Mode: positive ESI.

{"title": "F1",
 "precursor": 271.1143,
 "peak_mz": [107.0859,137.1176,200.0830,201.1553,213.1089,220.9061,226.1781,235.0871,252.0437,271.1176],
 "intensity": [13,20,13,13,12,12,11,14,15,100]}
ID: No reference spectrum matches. No confident formula. Small ions: 107.0859 C8H11+. tR 3.3 min.

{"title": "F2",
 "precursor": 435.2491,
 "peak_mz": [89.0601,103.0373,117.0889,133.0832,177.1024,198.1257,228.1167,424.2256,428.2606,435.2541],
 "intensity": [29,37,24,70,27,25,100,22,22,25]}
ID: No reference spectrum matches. No confident formula. Small ions: 103.0373 C4H7O3+, 89.0601 C4H9O2+. tR 3.3 min.

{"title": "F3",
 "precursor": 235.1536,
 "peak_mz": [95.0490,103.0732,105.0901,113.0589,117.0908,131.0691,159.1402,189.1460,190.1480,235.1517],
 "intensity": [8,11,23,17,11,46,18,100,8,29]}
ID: The ion is C11H23O5+. A better scan would help confirm this. tR 3.4 min.

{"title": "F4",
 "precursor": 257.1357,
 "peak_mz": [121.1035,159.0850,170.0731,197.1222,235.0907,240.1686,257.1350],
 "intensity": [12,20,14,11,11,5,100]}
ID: The ion is C11H22NaO5+. Another ion of the same compound would help confirm this. tR 3.4 min.

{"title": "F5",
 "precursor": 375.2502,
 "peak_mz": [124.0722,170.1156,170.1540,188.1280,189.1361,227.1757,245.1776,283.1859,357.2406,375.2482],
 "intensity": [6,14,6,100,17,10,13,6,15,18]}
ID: Possibly a dimer of the ion at 188.1280. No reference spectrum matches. Ranked ion formulas (unconfirmed): C18H35N2O6+ (70% of fragment height). Mass differences fit H2O to 357.2406. tR 3.5 min.

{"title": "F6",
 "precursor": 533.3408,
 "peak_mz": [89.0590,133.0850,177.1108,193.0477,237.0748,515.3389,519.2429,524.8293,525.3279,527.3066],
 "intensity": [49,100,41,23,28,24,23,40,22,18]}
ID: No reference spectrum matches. No confident formula. Small ions: 89.0590 C4H9O2+. tR 3.5 min.

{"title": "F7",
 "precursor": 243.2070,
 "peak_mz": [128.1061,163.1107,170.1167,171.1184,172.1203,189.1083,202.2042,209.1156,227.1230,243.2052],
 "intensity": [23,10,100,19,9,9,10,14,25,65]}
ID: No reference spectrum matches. Ranked ion formulas (unconfirmed): C13H27N2O2+ (40% of fragment height). tR 3.7 min.

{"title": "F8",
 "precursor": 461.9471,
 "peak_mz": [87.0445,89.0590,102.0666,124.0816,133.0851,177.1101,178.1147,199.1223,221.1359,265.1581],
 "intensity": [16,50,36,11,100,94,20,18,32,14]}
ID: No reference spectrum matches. No confident formula. Small ions: 89.0590 C4H9O2+, 87.0445 C4H7O2+. tR 3.7 min.

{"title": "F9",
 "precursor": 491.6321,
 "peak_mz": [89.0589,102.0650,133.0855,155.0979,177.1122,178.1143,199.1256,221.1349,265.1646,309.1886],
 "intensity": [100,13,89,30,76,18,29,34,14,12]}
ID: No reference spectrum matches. No confident formula. Small ions: 89.0589 C4H9O2+. tR 3.8 min.

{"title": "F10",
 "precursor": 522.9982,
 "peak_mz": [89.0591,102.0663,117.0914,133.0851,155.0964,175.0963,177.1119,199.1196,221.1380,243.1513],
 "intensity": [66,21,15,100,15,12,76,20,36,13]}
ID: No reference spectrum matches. No confident formula. Small ions: 89.0591 C4H9O2+. tR 3.8 min.

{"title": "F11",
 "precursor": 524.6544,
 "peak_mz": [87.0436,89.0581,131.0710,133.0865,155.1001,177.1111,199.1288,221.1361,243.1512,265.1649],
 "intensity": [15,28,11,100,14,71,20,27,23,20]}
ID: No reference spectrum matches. No confident formula. Small ions: 89.0581 C4H9O2+, 87.0436 C4H7O2+. tR 3.8 min.

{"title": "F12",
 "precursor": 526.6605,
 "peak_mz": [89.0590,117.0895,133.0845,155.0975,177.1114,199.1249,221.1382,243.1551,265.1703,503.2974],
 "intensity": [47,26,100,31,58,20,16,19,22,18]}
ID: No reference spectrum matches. No confident formula. Small ions: 89.0590 C4H9O2+. tR 3.8 min.

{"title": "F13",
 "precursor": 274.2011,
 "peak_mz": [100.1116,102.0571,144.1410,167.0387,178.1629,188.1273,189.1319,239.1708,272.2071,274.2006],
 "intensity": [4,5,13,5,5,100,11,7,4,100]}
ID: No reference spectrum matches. Ranked ion formulas (unconfirmed): C14H28NO4+ (40% of fragment height). Under C14H28NO4+: fragments: 188.1273 C9H18NO3+, 100.1116 C6H14N+. tR 3.9 min.

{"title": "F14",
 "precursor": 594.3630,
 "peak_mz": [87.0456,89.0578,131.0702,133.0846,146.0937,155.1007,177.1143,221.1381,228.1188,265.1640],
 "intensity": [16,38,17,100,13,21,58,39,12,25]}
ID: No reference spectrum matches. No confident formula. Small ions: 89.0578 C4H9O2+, 87.0456 C4H7O2+. tR 3.9 min.

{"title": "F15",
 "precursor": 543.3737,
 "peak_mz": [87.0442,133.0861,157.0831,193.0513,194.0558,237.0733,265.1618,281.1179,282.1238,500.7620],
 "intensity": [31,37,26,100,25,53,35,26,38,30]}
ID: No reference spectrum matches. No confident formula. Small ions: 87.0442 C4H7O2+. tR 4.0 min.

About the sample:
Sample origin: Homo sapiens
Instrument: maXis
Preparation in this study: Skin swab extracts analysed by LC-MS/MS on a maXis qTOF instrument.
Material: skin swab extract
Title: skin swabs
